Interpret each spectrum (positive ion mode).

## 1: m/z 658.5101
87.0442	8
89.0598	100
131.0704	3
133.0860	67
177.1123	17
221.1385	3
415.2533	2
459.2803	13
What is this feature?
Ion C33H72NO11+, likely [M+NH4]+ of C33H68O11; structure open. Class: Organooxygen compounds. Confidence 0.78. tR 11.1 min.
Peak formulas, by exact mass: 459.2803 C20H43O11+ (C13H29N lost) | 177.1123 C8H17O4+ | 133.0860 C6H13O3+ | 89.0598 C4H9O2+ | 87.0442 C4H7O2+
Candidates for C33H68O11 [M+NH4]+, with the chance of each: C13-Alcohol-10-ethoxylate, CCCCCCCCCCCCCOCCOCCOCCOCCOCCOCCOCCOCCOCCOCCO, p=23% | CCCCCCCCCCCC(C)OCCOCCOCCOCCOCCOCCOCCOCCOCCOCCO, p=20% | CC(C)CCCCCCCCCCOCCOCCOCCOCCOCCOCCOCCOCCOCCOCCO, p=5% | something else, p=52%

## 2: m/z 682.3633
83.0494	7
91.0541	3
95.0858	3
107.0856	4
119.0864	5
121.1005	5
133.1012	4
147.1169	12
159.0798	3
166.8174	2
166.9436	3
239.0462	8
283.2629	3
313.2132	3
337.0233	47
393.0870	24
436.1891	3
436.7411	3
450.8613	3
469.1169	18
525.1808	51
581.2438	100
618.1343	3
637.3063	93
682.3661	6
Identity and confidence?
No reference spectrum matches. No formula scored well. Neutral losses: C2H7N to 637.3063. Fragments with one fitting formula: 147.1169 C11H15+, 83.0494 C5H7O+. tR 11.1 min.

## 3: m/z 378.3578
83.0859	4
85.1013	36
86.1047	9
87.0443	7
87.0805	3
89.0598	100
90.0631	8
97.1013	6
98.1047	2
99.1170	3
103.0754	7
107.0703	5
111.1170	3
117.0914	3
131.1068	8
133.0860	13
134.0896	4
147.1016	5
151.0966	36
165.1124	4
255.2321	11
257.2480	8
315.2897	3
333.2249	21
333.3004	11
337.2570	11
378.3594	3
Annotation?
[M+NH4]+ of C21H44O4; a weak lead is 2-[2-(2-pentadecoxyethoxy)ethoxy]ethanol, CCCCCCCCCCCCCCCOCCOCCOCCO or something close to it. Class: Organooxygen compounds. Confidence 0.51. tR 11.2 min.
Peak formulas, by exact mass: 378.3594 C21H48NO4+ (precursor) | 333.3004 C19H41O4+ (C2H7N lost) | 165.1124 C7H17O4+ | 151.0966 C6H15O4+ | 147.1016 C7H15O3+ | 131.1068 C7H15O2+ | 107.0703 C4H11O3+ | 103.0754 C5H11O2+ | 97.1013 C7H13+ | 87.0443 C4H7O2+ | 85.1013 C6H13+
Candidates for C21H44O4 [M+NH4]+, with the chance of each: 2-[2-(2-pentadecoxyethoxy)ethoxy]ethanol, CCCCCCCCCCCCCCCOCCOCCOCCO, p=28% | something else, p=72%

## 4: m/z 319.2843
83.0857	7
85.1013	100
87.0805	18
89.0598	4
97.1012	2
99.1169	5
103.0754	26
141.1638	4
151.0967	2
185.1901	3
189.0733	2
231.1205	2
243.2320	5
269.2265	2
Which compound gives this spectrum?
[M+H]+ of C18H38O4; a weak lead is Triethylene Glycol Monododecyl Ether, CCCCCCCCCCCCOCCOCCOCCO or something close to it. Class: Organooxygen compounds. Confidence 0.57. tR 10.9 min.
Peak formulas, by exact mass: 243.2320 C15H31O2+ (C3H8O2 lost) | 141.1638 C10H21+ (C8H18O4 lost) | 103.0754 C5H11O2+ | 99.1169 C7H15+ | 87.0805 C5H11O+ | 85.1013 C6H13+ | 83.0857 C6H11+

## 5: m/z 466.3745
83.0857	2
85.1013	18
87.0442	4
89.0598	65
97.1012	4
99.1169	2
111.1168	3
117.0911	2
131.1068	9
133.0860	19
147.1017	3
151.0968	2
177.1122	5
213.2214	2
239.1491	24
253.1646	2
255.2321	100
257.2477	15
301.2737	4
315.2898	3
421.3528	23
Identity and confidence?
[M+NH4]+ of C24H48O7; a weak lead is CCCCCCCCCCCCCC(=O)OCCOCCOCCOCCOCCO or something close to it. Confidence 0.51. tR 11.1 min.
Peak formulas, by exact mass: 421.3528 C23H49O6+ (CH3NO lost) | 301.2737 C18H37O3+ (C6H15NO4 lost) | 257.2477 C16H33O2+ | 255.2321 C16H31O2+ | 239.1491 C10H23O6+ | 131.1068 C7H15O2+ | 97.1012 C7H13+ | 85.1013 C6H13+
Candidates for C24H48O7 [M+NH4]+, with the chance of each: CCCCCCCCCCCCCC(=O)OCCOCCOCCOCCOCCO, p=30% | something else, p=70%

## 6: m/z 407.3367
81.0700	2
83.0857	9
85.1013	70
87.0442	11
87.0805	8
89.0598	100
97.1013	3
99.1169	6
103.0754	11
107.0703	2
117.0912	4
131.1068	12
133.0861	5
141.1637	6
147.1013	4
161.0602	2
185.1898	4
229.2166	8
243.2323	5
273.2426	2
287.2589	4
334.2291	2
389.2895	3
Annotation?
[M+H]+ of C22H46O6; a weak lead is Laureth-5, CCCCCCCCCCCCOCCOCCOCCOCCOCCO or something close to it. Class: Organooxygen compounds. Confidence 0.50. tR 10.9 min.
Peak formulas, by exact mass: 287.2589 C17H35O3+ (C5H12O3 lost) | 243.2323 C15H31O2+ (C7H16O4 lost) | 229.2166 C14H29O2+ (C8H18O4 lost) | 185.1898 C12H25O+ | 141.1637 C10H21+ | 131.1068 C7H15O2+ | 103.0754 C5H11O2+ | 99.1169 C7H15+ | 87.0805 C5H11O+ | 87.0442 C4H7O2+ | 85.1013 C6H13+ | 83.0857 C6H11+

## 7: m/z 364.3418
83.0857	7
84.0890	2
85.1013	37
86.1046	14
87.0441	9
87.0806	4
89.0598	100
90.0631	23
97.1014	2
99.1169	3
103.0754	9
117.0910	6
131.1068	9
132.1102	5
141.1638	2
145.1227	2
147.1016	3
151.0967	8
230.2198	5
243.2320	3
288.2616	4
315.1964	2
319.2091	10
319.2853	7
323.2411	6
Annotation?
Ion formula probably C20H46NO4+. This scan alone may not settle the call. Confidence 0.72. tR 10.9 min.
Peak formulas, by exact mass: 319.2853 C18H39O4+ (C2H7N lost) | 151.0967 C6H15O4+ | 131.1068 C7H15O2+ | 117.0910 C6H13O2+ | 103.0754 C5H11O2+ | 87.0441 C4H7O2+ | 85.1013 C6H13+ | 83.0857 C6H11+
Candidates for C20H42O4 [M+NH4]+, with the chance of each: 2-[2-(2-tetradecoxyethoxy)ethoxy]ethanol, CCCCCCCCCCCCCCOCCOCCOCCO, p=24% | something else, p=76%

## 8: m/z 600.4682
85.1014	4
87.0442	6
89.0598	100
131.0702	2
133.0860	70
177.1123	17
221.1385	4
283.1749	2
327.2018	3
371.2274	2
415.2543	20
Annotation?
Likely Polidocanol, CCCCCCCCCCCCOCCOCCOCCOCCOCCOCCOCCOCCOCCO or a close isomer (C30H62O10, [M+NH4]+). Class: Organooxygen compounds. Confidence 0.86. tR 10.9 min.
Peak formulas, by exact mass: 415.2543 C18H39O10+ (C12H27N lost) | 177.1123 C8H17O4+ | 133.0860 C6H13O3+ | 89.0598 C4H9O2+ | 87.0442 C4H7O2+ | 85.1014 C6H13+
Candidates for C30H62O10 [M+NH4]+, with the chance of each: Polidocanol, CCCCCCCCCCCCOCCOCCOCCOCCOCCOCCOCCOCCOCCO, p=86% | something else, p=14%

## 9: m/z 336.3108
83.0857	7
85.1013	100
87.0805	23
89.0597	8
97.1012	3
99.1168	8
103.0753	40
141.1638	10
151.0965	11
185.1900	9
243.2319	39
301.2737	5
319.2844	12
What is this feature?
[M+NH4]+ of C18H38O4; a weak lead is Triethylene Glycol Monododecyl Ether, CCCCCCCCCCCCOCCOCCOCCO or something close to it. Class: Organooxygen compounds. Confidence 0.60. tR 10.9 min.
Peak formulas, by exact mass: 319.2844 C18H39O4+ (NH3 lost) | 301.2737 C18H37O3+ (H2O + NH3 lost) | 243.2319 C15H31O2+ (C3H11NO2 lost) | 151.0965 C6H15O4+ (C12H27N lost) | 141.1638 C10H21+ (C8H21NO4 lost) | 103.0753 C5H11O2+ | 99.1168 C7H15+ | 87.0805 C5H11O+ | 85.1013 C6H13+ | 83.0857 C6H11+

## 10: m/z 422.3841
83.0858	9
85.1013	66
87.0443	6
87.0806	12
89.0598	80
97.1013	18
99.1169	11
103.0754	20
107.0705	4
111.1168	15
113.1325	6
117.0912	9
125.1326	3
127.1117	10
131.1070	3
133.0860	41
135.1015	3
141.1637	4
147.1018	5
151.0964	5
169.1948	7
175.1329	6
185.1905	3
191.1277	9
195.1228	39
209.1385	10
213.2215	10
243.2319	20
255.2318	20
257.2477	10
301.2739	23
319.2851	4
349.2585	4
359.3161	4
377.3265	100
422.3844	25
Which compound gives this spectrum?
Ion C23H52NO5+, likely [M+NH4]+ of C23H48O5; structure open. Confidence 0.75. tR 11.1 min.
Peak formulas, by exact mass: 422.3844 C23H52NO5+ (precursor) | 377.3265 C21H45O5+ (C2H7N lost) | 359.3161 C21H43O4+ (C2H9NO lost) | 319.2851 C18H39O4+ (C5H13NO lost) | 213.2215 C14H29O+ | 209.1385 C9H21O5+ | 195.1228 C8H19O5+ | 191.1277 C9H19O4+ | 175.1329 C9H19O3+ | 169.1948 C12H25+ | 151.0964 C6H15O4+ | 147.1018 C7H15O3+ | 127.1117 C8H15O+ | 117.0912 C6H13O2+ | 113.1325 C8H17+ | 111.1168 C8H15+ | 107.0705 C4H11O3+ | 103.0754 C5H11O2+ | 99.1169 C7H15+ | 97.1013 C7H13+ | 87.0806 C5H11O+ | 87.0443 C4H7O2+ | 85.1013 C6H13+ | 83.0858 C6H11+
Candidates for C23H48O5 [M+NH4]+, with the chance of each: 2-[2-[2-(2-pentadecoxyethoxy)ethoxy]ethoxy]ethanol, CCCCCCCCCCCCCCCOCCOCCOCCOCCO, p=18% | something else, p=82%

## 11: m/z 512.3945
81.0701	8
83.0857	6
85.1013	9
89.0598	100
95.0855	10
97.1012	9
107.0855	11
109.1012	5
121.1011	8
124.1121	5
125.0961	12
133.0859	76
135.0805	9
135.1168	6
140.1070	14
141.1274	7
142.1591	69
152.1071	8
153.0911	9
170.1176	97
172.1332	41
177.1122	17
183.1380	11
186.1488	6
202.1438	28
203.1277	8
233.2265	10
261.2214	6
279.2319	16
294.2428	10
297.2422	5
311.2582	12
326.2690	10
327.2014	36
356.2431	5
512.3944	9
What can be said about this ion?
Ion formula probably C29H54NO6+. Confidence 0.75. tR 10.9 min.
Peak formulas, by exact mass: 512.3944 C29H54NO6+ (precursor) | 356.2431 C19H34NO5+ (C10H20O lost) | 326.2690 C19H36NO3+ (C10H18O3 lost) | 311.2582 C19H35O3+ | 297.2422 C18H33O3+ | 294.2428 C18H32NO2+ | 279.2319 C18H31O2+ | 261.2214 C18H29O+ | 233.2265 C17H29+ | 203.1277 C10H19O4+ | 202.1438 C10H20NO3+ | 186.1488 C10H20NO2+ | 183.1380 C11H19O2+ | 172.1332 C9H18NO2+ | 170.1176 C9H16NO2+ | 153.0911 C9H13O2+ | 152.1071 C9H14NO+ | 142.1591 C9H20N+ | 141.1274 C9H17O+ | 140.1070 C8H14NO+ | 135.1168 C10H15+ | 135.0805 C9H11O+ | 125.0961 C8H13O+ | 124.1121 C8H14N+ | 121.1011 C9H13+ | 109.1012 C8H13+ | 107.0855 C8H11+ | 97.1012 C7H13+ | 95.0855 C7H11+ | 85.1013 C6H13+ | 83.0857 C6H11+ | 81.0701 C6H9+

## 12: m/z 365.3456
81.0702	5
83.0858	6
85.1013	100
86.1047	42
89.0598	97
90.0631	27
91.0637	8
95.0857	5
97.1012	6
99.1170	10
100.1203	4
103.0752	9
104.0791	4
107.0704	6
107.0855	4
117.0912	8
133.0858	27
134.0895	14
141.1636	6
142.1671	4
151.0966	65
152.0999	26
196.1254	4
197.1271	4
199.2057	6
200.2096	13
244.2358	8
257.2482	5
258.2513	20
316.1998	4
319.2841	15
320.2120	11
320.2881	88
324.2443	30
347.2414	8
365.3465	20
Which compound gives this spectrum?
Ion formula probably C20H46NO4+. The selected precursor is its M+1 isotope peak. Confidence 0.73. tR 11.0 min.

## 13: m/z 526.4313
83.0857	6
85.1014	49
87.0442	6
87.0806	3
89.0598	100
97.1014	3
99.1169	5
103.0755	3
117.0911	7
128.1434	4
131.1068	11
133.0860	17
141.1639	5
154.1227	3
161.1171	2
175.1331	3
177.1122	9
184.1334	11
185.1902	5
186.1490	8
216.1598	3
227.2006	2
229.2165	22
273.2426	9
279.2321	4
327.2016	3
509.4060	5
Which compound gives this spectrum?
[M+NH4]+ of C27H56O8; a weak lead is CCCCCCCCCCOCCOCCOCCOCCOCCOCCOCCOC(C)C or something close to it. Class: Organooxygen compounds. Confidence 0.50. tR 11.0 min.
Peak formulas, by exact mass: 509.4060 C27H57O8+ (NH3 lost) | 273.2426 C16H33O3+ | 229.2165 C14H29O2+ | 186.1490 C10H20NO2+ | 185.1902 C12H25O+ | 184.1334 C10H18NO2+ | 141.1639 C10H21+ | 131.1068 C7H15O2+ | 117.0911 C6H13O2+ | 99.1169 C7H15+ | 87.0442 C4H7O2+ | 85.1014 C6H13+ | 83.0857 C6H11+
Candidates for C27H56O8 [M+NH4]+, with the chance of each: CCCCCCCCCCOCCOCCOCCOCCOCCOCCOCCOC(C)C, p=13% | something else, p=87%

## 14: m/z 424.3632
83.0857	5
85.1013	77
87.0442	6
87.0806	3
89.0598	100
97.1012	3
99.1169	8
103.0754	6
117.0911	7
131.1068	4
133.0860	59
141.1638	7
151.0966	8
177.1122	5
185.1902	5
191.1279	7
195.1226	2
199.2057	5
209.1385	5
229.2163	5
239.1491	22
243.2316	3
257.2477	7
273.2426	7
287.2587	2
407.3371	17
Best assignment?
Likely Laureth-5, CCCCCCCCCCCCOCCOCCOCCOCCOCCO or a close isomer (C22H46O6, [M+NH4]+). Class: Organooxygen compounds. Confidence 0.70. tR 11.0 min.
Peak formulas, by exact mass: 407.3371 C22H47O6+ (NH3 lost) | 239.1491 C10H23O6+ (C12H27N lost) | 229.2163 C14H29O2+ (C8H21NO4 lost) | 209.1385 C9H21O5+ | 199.2057 C13H27O+ | 191.1279 C9H19O4+ | 185.1902 C12H25O+ | 151.0966 C6H15O4+ | 141.1638 C10H21+ | 117.0911 C6H13O2+ | 103.0754 C5H11O2+ | 99.1169 C7H15+ | 87.0442 C4H7O2+ | 85.1013 C6H13+ | 83.0857 C6H11+

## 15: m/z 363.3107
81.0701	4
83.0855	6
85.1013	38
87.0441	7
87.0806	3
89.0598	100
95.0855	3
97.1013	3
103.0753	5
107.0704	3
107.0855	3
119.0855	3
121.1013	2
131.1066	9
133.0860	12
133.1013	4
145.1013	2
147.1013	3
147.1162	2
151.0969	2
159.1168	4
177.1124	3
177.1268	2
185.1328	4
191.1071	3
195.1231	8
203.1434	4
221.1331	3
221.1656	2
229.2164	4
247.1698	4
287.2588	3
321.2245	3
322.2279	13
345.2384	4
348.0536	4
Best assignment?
[M+H]+ of C20H42O5; a weak lead is 3,6,9,12-Tetraoxatetracosan-1-ol, CCCCCCCCCCCCOCCOCCOCCOCCO or something close to it. Class: Organooxygen compounds. Confidence 0.56. tR 11.0 min.
Peak formulas, by exact mass: 195.1231 C8H19O5+ (C12H24 lost) | 159.1168 C12H15+ | 131.1066 C7H15O2+ | 103.0753 C5H11O2+ | 87.0441 C4H7O2+ | 85.1013 C6H13+ | 83.0855 C6H11+
Candidates for C20H42O5 [M+H]+, with the chance of each: 3,6,9,12-Tetraoxatetracosan-1-ol, CCCCCCCCCCCCOCCOCCOCCOCCO, p=29% | 2-[2-[2-[2-(3-methylundecoxy)ethoxy]ethoxy]ethoxy]ethanol, CCCCCCCCC(C)CCOCCOCCOCCOCCO, p=3% | something else, p=68%

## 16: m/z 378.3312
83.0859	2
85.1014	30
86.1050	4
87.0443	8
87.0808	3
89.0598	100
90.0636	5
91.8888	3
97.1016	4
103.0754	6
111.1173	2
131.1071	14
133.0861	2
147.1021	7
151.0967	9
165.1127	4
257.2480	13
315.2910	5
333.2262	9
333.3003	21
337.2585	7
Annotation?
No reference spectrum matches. No formula scored well. Fragments with one fitting formula: 151.0967 C6H15O4+, 147.1021 C7H15O3+, 131.1071 C7H15O2+, 103.0754 C5H11O2+, 89.0598 C4H9O2+, 87.0443 C4H7O2+, 85.1014 C6H13+. Often a marker: 89.0598 (polyethylene glycol unit); isomers are possible. tR 11.2 min.

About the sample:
Source given for the study: environmental samples
MS platform: Q Exactive
Study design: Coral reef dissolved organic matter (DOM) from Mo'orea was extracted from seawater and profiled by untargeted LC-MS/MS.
Method: Q Exactive LC-MS/MS, PPL extract
Setting: coral reef, Mo'orea
Material: seawater DOM (PPL extract)
Study: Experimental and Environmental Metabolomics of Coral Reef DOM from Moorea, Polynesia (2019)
